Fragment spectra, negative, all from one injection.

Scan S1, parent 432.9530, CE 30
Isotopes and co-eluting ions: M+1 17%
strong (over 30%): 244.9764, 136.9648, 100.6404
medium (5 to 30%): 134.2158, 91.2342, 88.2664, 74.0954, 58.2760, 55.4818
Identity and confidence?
Reads as inorganic or metal-containing ion. This scan alone may not settle the call. Retention 24.0 min.

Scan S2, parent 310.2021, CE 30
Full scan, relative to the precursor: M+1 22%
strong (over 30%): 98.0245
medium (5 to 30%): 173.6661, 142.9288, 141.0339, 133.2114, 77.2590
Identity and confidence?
Ion formula probably C17H28NO4-. Retention 24.0 min.
Peaks: 98.0245 C4H4NO2-

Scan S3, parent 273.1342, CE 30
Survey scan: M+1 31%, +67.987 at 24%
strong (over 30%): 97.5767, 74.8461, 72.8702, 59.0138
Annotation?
Composition C13H21O6-; not identified further. This scan alone may not settle the call. Some main peaks are unassigned, so the spectrum may be mixed. Retention 24.0 min.

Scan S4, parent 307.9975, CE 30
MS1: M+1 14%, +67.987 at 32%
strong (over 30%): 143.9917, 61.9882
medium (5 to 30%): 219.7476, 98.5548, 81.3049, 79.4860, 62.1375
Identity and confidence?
Reads as salt cluster ion (C6H9NO9Na3-). This scan alone may not settle the call. Retention 24.0 min.

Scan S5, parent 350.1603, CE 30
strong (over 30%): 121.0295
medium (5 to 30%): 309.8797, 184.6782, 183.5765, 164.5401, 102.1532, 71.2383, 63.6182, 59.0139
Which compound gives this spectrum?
C18H24NO6-; most likely C18H25NO6 as [M-H]-. No structure assigned. The spectrum may be mixed. Retention 24.0 min.
Ranked candidates for C17H23NO4 [M+HCOO]-: 18% tert-butyl 4-(4-formylphenoxy)piperidine-1-carboxylate, CC(C)(C)OC(=O)N1CCC(Oc2ccc(C=O)cc2)CC1 | 82% other
Peaks: 59.0139 C2H3O2- | 121.0295 C7H5O2-

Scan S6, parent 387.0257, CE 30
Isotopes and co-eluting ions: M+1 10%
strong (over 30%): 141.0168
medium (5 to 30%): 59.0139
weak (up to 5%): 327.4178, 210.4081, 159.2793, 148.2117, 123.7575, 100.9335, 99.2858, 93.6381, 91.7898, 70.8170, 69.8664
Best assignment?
Reads as salt cluster ion (C10H15O10Na4-). Retention 24.0 min.

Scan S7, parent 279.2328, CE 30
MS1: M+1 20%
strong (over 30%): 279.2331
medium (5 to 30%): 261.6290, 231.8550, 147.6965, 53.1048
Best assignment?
Composition C18H31O2-; not identified further. This scan alone may not settle the call. Retention 24.0 min.

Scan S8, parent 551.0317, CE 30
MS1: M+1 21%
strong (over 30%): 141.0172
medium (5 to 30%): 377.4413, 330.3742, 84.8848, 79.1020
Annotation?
Reads as salt cluster ion (C14H21O14Na6-). This scan alone may not settle the call. Retention 24.0 min.

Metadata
Mass spectrometer: Thermo Orbitrap ID-X Tribrid
Preparation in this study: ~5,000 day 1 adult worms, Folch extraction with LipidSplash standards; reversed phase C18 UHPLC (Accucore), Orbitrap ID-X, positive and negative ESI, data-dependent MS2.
Run type: pooled QC
Method: negative mode lipidomics, C18
This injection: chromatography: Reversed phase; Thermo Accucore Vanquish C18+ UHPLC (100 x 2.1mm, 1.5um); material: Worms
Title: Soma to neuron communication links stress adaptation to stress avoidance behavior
